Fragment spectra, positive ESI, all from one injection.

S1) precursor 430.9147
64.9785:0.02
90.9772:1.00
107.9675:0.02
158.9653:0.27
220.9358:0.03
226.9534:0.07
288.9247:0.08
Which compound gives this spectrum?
Likely salt cluster ion: C6H6O12Na7+.

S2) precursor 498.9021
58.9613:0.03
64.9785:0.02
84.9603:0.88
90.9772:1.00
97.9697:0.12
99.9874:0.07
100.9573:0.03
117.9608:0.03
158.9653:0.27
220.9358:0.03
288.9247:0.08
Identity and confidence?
Likely inorganic or metal-containing ion.

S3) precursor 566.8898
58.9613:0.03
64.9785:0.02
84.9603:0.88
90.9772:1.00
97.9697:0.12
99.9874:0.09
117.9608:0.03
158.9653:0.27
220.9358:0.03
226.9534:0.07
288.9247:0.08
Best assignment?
Likely inorganic or metal-containing ion.

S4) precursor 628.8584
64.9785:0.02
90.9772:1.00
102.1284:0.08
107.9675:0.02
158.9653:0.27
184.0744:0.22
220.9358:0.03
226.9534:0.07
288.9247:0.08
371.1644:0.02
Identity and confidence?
Likely inorganic or metal-containing ion.

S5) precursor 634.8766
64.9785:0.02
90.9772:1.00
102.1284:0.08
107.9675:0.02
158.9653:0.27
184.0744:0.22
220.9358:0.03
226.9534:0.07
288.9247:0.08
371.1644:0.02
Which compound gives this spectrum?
Likely salt cluster ion: C9H9O18Na10+.

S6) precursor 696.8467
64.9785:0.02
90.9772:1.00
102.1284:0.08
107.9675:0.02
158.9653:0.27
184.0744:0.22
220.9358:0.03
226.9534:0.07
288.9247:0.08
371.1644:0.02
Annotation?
Likely inorganic or metal-containing ion.

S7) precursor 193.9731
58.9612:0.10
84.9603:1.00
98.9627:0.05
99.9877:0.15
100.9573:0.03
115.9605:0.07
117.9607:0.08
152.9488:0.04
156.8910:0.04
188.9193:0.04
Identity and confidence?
Likely inorganic or metal-containing ion.

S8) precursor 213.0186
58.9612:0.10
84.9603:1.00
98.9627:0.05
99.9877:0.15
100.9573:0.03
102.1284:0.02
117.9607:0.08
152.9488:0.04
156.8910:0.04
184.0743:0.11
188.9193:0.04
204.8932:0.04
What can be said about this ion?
Likely inorganic or metal-containing ion.

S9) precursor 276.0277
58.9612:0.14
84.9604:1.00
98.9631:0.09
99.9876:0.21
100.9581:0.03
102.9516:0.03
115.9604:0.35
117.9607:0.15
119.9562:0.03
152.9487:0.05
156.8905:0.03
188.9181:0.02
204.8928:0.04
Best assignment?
Likely inorganic or metal-containing ion.

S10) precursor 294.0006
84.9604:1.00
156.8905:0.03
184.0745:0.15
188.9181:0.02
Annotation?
Likely inorganic or metal-containing ion.

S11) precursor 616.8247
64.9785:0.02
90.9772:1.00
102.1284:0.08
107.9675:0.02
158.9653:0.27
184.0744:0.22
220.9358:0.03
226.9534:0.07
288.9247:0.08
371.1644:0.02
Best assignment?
Likely inorganic or metal-containing ion.

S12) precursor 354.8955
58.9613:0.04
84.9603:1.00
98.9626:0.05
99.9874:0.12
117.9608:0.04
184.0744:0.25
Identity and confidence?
Likely inorganic or metal-containing ion.

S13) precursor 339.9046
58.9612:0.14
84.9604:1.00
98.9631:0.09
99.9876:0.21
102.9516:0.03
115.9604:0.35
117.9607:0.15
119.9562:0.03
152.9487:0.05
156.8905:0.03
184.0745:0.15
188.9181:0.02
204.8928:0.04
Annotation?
Likely inorganic or metal-containing ion.

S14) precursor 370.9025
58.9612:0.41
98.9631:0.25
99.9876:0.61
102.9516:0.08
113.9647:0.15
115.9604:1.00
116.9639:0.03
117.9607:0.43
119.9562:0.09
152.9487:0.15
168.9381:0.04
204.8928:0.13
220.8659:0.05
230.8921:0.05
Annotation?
Likely inorganic or metal-containing ion.

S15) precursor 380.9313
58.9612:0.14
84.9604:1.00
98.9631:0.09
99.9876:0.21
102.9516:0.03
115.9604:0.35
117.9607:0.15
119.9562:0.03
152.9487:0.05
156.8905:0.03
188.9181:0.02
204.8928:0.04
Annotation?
Likely inorganic or metal-containing ion.

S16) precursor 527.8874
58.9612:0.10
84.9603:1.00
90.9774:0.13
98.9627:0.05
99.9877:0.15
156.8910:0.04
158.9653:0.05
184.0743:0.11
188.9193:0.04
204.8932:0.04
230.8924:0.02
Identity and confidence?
Likely inorganic or metal-containing ion.
